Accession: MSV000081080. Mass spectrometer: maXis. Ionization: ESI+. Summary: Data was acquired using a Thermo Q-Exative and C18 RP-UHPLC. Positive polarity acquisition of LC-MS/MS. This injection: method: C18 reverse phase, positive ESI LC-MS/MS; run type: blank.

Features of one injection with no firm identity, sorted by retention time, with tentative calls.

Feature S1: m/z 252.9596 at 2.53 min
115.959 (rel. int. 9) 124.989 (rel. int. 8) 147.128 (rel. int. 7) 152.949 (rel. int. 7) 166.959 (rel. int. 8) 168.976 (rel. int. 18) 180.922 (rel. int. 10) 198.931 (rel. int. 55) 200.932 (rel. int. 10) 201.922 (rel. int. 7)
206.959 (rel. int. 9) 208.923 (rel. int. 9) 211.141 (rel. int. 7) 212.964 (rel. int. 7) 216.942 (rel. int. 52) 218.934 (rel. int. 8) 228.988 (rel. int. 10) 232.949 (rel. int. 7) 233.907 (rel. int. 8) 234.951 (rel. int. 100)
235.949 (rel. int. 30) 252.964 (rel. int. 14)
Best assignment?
Likely inorganic or metal-containing ion. This scan alone may not settle the call.

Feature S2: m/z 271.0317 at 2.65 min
92.049 (rel. int. 45) [C6H6N+] 93.052 (rel. int. 14) 107.091 (rel. int. 4) 108.044 (rel. int. 100) [C6H6NO+] 109.046 (rel. int. 8) 111.063 (rel. int. 5) 116.027 (rel. int. 8) [C3H6N3S+] 117.035 (rel. int. 5) 135.050 (rel. int. 4) 156.012 (rel. int. 47) [C6H6NO2S+]
What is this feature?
[M+H]+ of C9H10N4O2S2; best candidate, uncertain: sulfamethizole, Cc1nnc(NS(=O)(=O)c2ccc(N)cc2)s1. Likely class: Benzene and substituted derivatives. This scan alone may not settle the call.
Candidates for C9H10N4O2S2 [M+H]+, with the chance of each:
sulfamethizole, Cc1nnc(NS(=O)(=O)c2ccc(N)cc2)s1: 0.54
other: 0.46

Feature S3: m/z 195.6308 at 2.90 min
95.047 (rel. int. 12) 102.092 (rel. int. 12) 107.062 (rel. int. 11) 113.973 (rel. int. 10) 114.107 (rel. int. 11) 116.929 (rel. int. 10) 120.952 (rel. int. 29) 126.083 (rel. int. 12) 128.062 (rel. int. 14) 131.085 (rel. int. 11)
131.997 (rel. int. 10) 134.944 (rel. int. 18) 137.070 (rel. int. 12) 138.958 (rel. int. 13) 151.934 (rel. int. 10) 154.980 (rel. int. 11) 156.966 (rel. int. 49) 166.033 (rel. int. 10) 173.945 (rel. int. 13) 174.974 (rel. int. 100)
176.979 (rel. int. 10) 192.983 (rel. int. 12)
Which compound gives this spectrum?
No annotation.

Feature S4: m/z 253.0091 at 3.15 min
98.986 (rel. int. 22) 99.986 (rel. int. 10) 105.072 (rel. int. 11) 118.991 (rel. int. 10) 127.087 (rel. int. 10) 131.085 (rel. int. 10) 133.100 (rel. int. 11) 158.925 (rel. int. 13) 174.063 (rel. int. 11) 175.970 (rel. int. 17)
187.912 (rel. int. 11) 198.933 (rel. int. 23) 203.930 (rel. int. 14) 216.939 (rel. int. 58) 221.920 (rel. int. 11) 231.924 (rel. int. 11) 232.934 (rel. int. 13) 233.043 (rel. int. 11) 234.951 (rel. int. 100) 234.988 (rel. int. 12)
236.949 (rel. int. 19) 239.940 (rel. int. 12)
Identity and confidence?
Not annotated.

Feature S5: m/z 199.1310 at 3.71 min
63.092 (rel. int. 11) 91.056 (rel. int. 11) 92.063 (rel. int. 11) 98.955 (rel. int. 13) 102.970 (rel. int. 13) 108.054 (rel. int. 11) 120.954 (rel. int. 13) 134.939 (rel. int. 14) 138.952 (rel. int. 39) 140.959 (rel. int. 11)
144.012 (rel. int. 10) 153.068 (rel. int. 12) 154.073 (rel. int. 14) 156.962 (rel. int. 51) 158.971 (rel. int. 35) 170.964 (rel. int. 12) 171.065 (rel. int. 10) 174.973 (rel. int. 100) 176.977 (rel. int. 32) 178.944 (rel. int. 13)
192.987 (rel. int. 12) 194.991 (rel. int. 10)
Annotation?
Neutral losses: C2H7N to 154.073.

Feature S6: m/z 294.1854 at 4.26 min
84.079 (rel. int. 34) 84.961 (rel. int. 27) 178.075 (rel. int. 22) 185.120 (rel. int. 37) 191.085 (rel. int. 34) [C15H11+] 193.100 (rel. int. 18) [C15H13+] 204.093 (rel. int. 24) 205.102 (rel. int. 53) [C16H13+ loss of C4H11NO] 215.085 (rel. int. 73) 216.094 (rel. int. 88)
217.096 (rel. int. 38) 221.097 (rel. int. 30) [C16H13O+ loss of C4H11N] 229.107 (rel. int. 26) 230.933 (rel. int. 28) 231.118 (rel. int. 49) [C18H15+ loss of C2H9NO] 232.105 (rel. int. 18) 249.128 (rel. int. 68) [C18H17O+ loss of C2H7N] 250.131 (rel. int. 40) 261.144 (rel. int. 17) 276.174 (rel. int. 100) [C20H22N+ loss of H2O]
277.183 (rel. int. 26) 294.185 (rel. int. 20) [C20H24NO+ (precursor)]
Best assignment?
Likely formula C20H23NO ([M+H]+, ion C20H24NO+). Likely class: Dibenzocycloheptenes.
Candidates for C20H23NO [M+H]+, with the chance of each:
E-10-Hydroxyamitriptyline, CN(C)CCC=C1c2ccccc2CC(O)c2ccccc21: 0.46
CNCCCC=C1c2ccccc2CC(O)c2ccccc21 (in silico): 0.06
CN(C)CCCC1(O)c2ccccc2C=Cc2ccccc21: 0.05
other: 0.43

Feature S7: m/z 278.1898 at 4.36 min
91.056 (rel. int. 43) 105.068 (rel. int. 60) 117.069 (rel. int. 76) [C9H9+] 118.076 (rel. int. 21) 129.069 (rel. int. 38) [C10H9+] 141.069 (rel. int. 22) [C11H9+] 153.070 (rel. int. 20) [C12H9+] 155.087 (rel. int. 34) 178.078 (rel. int. 31) 179.086 (rel. int. 28) [C14H11+ loss of C6H13N]
191.086 (rel. int. 100) [C15H11+ loss of C5H13N] 192.091 (rel. int. 30) 193.101 (rel. int. 48) [C15H13+ loss of C5H11N] 203.085 (rel. int. 45) 204.094 (rel. int. 51) 205.100 (rel. int. 57) [C16H13+ loss of C4H11N] 206.103 (rel. int. 20) 218.109 (rel. int. 94) 219.119 (rel. int. 18) 233.134 (rel. int. 41) [C18H17+ loss of C2H7N]
234.138 (rel. int. 20) 278.188 (rel. int. 32) [C20H24N+ (precursor)]
Identity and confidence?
The ion is C20H24N+. This scan alone may not settle the call.

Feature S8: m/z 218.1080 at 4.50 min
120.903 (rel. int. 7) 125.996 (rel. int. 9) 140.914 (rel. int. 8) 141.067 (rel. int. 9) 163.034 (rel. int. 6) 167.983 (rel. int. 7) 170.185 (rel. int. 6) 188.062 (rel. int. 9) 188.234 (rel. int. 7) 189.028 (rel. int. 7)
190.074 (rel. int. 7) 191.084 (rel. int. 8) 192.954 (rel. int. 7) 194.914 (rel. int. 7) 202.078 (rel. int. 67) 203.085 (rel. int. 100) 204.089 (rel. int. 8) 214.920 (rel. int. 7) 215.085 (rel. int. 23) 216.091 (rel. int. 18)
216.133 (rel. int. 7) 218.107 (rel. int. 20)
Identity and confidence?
Likely metal adduct ion.
